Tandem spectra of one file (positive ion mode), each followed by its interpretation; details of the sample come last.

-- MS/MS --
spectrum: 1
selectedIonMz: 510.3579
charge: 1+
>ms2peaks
69.070 [1091] = C5H9+
81.070 [498] = C6H9+
83.086 [373]
95.085 [374]
107.086 [375]
109.101 [323]
149.133 [436] = C11H17+
157.101 [1761] = C12H13+
159.117 [2037] = C12H15+
171.117 [587] = C13H15+
253.195 [387]
366.336 [335]
377.320 [10000] = C28H41+
378.323 [1743]
468.317 [1989]
469.324 [1011]
Assignment: Ion formula probably C32H48NO4+. Confidence 0.88. It comes off at 445 s.

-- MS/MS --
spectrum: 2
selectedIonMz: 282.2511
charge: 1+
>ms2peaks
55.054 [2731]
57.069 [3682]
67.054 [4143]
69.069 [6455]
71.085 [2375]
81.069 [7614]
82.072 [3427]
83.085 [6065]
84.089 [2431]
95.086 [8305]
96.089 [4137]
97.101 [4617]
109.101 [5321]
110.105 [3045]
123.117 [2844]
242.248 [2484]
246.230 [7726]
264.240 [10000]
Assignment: Ion formula C18H33O2+; adduct and structure open. The selected precursor is its M+1 isotope peak. Confidence 0.91. It comes off at 445 s.

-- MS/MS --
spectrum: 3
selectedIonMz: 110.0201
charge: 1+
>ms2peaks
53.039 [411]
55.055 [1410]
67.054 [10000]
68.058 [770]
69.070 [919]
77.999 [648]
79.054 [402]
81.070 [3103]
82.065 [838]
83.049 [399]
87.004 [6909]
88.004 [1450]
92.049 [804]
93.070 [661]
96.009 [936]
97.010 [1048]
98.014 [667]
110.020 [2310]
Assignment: Reads as magnesium adduct ion (MgC2H4N3O+). A better scan would help confirm this. Confidence 0.89. It comes off at 446 s.

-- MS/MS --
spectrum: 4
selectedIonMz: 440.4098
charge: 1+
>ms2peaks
57.070 [675] = C4H9+
62.060 [1593] = C2H8NO+
69.070 [1569] = C5H9+
81.070 [942] = C6H9+
83.086 [798] = C6H11+
85.065 [805] = C5H9O+
95.086 [743] = C7H11+
102.091 [1602] = C5H12NO+
123.117 [797] = C9H15+
196.097 [737]
201.164 [1643] = C15H21+
283.263 [4045] = C18H35O2+
300.290 [1152] = C18H38NO2+
340.321 [6582] = C21H42NO2+
341.324 [851]
400.248 [815]
423.289 [605]
440.410 [10000] = precursor
Assignment: Ion formula probably C27H54NO3+. Confidence 0.56. It comes off at 447 s.
Ranked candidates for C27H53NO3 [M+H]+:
- CCCCCCCCCCCCCCCC(=O)OCCN1C(C)(C)CC(O)CC1(C)C (in silico) (0.14)
- other (0.86)

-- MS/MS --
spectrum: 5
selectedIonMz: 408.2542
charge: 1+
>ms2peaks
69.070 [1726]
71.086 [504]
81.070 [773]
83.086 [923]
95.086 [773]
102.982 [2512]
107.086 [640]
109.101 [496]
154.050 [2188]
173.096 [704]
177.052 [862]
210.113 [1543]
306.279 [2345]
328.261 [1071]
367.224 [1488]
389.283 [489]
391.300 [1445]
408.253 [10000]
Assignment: Low-mass fragments fit 154.050 C7H8NO3+, 109.101 C8H13+, 107.086 C8H11+, 95.086 C7H11+, 83.086 C6H11+, 81.070 C6H9+, 71.086 C5H11+, 69.070 C5H9+. It comes off at 447 s.

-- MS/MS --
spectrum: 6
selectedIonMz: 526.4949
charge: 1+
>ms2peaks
72.081 [204]
99.081 [245]
156.138 [6802] = C9H18NO+
157.142 [301]
170.154 [277] = C10H20NO+
184.170 [2339] = C11H22NO+
200.165 [356] = C11H22NO2+
354.337 [405] = C22H44NO2+
509.469 [256]
526.495 [10000] = precursor
Assignment: Ion formula probably C31H64N3O3+. A better scan would help confirm this. Confidence 0.68. It comes off at 447 s.

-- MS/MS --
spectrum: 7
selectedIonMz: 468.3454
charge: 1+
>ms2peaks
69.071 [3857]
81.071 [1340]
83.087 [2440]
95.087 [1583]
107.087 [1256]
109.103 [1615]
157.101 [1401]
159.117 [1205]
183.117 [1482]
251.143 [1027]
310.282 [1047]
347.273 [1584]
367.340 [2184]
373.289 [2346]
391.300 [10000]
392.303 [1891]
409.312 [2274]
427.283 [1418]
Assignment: Low-mass fragments fit 159.117 C12H15+, 157.101 C12H13+. It comes off at 448 s.

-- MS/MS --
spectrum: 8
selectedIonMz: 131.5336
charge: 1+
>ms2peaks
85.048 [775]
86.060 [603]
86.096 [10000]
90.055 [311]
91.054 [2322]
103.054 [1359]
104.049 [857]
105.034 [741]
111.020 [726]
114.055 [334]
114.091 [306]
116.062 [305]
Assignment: Unknown. It comes off at 448 s.

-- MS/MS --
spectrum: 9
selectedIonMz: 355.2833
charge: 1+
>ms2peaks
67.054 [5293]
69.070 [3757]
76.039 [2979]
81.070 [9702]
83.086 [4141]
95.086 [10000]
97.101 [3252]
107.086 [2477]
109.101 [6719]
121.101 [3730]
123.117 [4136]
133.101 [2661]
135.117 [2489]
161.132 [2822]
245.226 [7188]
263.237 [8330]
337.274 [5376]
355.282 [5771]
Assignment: Mass differences fit H2O to 337.274. Low-mass fragments fit 123.117 C9H15+, 109.101 C8H13+, 107.086 C8H11+, 97.101 C7H13+, 95.086 C7H11+, 83.086 C6H11+, 81.070 C6H9+, 76.039 C2H6NO2+, 69.070 C5H9+, 67.054 C5H7+. It comes off at 448 s.

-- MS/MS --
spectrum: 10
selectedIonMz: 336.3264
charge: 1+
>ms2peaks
55.055 [2927] = C4H7+
57.034 [2073] = C3H5O+
57.070 [1481] = C4H9+
67.054 [6675] = C5H7+
69.070 [6245] = C5H9+
81.070 [10000] = C6H9+
83.086 [4785] = C6H11+
93.070 [2427] = C7H9+
95.086 [9624] = C7H11+
97.101 [3618] = C7H13+
107.086 [2079] = C8H11+
109.101 [5254] = C8H13+
121.101 [2275]
123.117 [2654] = C9H15+
133.101 [1888]
135.117 [1791]
147.117 [1469]
319.307 [2317]
Assignment: A weak lead: FA 22:2 amide, C22H41NO, [M+H]+. Confidence 0.89. It comes off at 449 s.

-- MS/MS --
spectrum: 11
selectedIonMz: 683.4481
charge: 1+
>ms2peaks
475.266 [815] = C22H39N2O9+
476.270 [364]
543.402 [6802] = C29H55N2O7+
544.406 [1415]
683.448 [10000] = precursor
Assignment: Ion formula probably C36H63N2O10+. This ion alone may not settle the call. Confidence 0.75. It comes off at 450 s.

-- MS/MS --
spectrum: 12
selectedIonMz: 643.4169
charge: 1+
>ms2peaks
137.060 [148] = C8H9O2+
277.216 [106]
293.211 [194] = C18H29O3+
315.193 [3096] = C18H28NaO3+
316.196 [281]
331.188 [144] = C18H28NaO4+
333.203 [204] = C18H30NaO4+
349.198 [98]
351.214 [3228] = C18H32NaO5+
352.217 [310]
365.193 [187] = C18H30NaO6+
439.282 [130] = C26H40NaO4+
457.292 [147] = C26H42NaO5+
625.406 [379] = C36H58NaO7+ (loss of H2O)
643.417 [10000] = precursor
Assignment: Likely formula C36H60O8 ([M+Na]+, ion C36H60NaO8+). Confidence 0.81. It comes off at 450 s.

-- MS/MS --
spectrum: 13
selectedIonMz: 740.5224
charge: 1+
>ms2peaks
67.054 [654] = C5H7+
69.070 [421] = C5H9+
81.070 [892] = C6H9+
95.086 [786] = C7H11+
109.101 [356]
306.279 [10000] = C20H36NO+
307.282 [1381]
337.274 [2289] = C21H37O3+
338.277 [317]
599.503 [999] = C39H67O4+
600.506 [331]
Assignment: Tentatively LNAPE 18:2/N-18:2, CCCCCC=CCC=CCCCCCCCC(=O)NCCOP(=O)(O)OCC(O)COC(=O)CCCCCCCC=CCC=CCCCCC or a related isomer (C41H74NO8P, [M+H]+). Class: Glycerophospholipids. Confidence 0.63. It comes off at 452 s.
Ranked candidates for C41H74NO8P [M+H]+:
- LNAPE 18:2/N-18:2, CCCCCC=CCC=CCCCCCCCC(=O)NCCOP(=O)(O)OCC(O)COC(=O)CCCCCCCC=CCC=CCCCCC (0.63)
- other (0.37)

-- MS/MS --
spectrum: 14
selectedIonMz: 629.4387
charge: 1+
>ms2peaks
333.203 [1631] = C18H30NaO4+
335.219 [903] = C18H32NaO4+
351.214 [803] = C18H32NaO5+
353.230 [8188] = C18H34NaO5+
354.233 [805]
611.427 [767] = C36H60NaO6+ (loss of H2O)
629.438 [10000] = precursor
Assignment: Likely formula C36H62O7 ([M+Na]+, ion C36H62NaO7+). Confidence 0.89. It comes off at 452 s.

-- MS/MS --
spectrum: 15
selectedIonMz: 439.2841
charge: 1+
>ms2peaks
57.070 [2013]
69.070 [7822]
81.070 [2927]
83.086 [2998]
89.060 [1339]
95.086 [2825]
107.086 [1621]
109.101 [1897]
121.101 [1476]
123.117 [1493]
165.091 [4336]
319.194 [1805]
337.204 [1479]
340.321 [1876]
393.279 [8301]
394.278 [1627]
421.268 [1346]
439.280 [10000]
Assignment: Mass differences fit CH2O2 to 393.279. Low-mass fragments fit 165.091 C10H13O2+, 123.117 C9H15+, 109.101 C8H13+, 107.086 C8H11+, 95.086 C7H11+, 89.060 C4H9O2+, 83.086 C6H11+, 81.070 C6H9+, 69.070 C5H9+, 57.070 C4H9+. Commonly read as 89.060 (polyethylene glycol unit), though other structures fit. It comes off at 453 s.

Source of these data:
Organism: Alternaria
MS platform: Q Exactive
Material: fungal culture extract
Extract: ethyl acetate
Method: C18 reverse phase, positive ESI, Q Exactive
Time: 3 weeks
Title: Chemical and Genetic Fungal Diversity
Tags: LCMS, ALTERNARIA
